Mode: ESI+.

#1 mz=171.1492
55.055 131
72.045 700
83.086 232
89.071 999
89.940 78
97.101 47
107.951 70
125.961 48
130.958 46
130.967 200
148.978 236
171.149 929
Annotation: Low-mass fragments fit 89.071 C3H9N2O+, 83.086 C6H11+, 72.045 C3H6NO+, 55.055 C4H7+. Retention time: 5.1 min.

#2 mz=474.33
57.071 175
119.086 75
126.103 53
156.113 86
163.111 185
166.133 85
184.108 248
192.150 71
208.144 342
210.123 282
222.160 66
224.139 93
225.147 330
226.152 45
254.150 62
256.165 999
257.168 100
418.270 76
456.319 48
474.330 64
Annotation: Best ion formula, uncertain: C29H45O5+. What was isolated is the M+1 isotope of that ion. Retention time: 5.1 min.

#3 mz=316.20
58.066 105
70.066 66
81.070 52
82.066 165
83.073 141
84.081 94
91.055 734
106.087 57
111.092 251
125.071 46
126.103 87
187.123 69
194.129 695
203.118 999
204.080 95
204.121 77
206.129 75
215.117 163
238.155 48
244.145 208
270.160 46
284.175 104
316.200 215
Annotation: Low-mass fragments fit 126.103 C6H12N3+, 111.092 C6H11N2+, 106.087 C4H12NO2+, 91.055 C7H7+, 84.081 C5H10N+, 82.066 C5H8N+, 81.070 C6H9+, 70.066 C4H8N+, 58.066 C3H8N+. Retention time: 5.1 min.

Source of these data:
Species: Euphorbiaceae
MS platform: Q-Exactive Plus
Preparation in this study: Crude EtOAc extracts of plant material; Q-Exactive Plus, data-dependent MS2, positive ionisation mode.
Extract: ethyl acetate
Material: plant crude extract
Method: Q-Exactive Plus, ddMS2, positive mode
Setting: New Caledonia
Data set: New Caledonian Euphorbiaceae part1
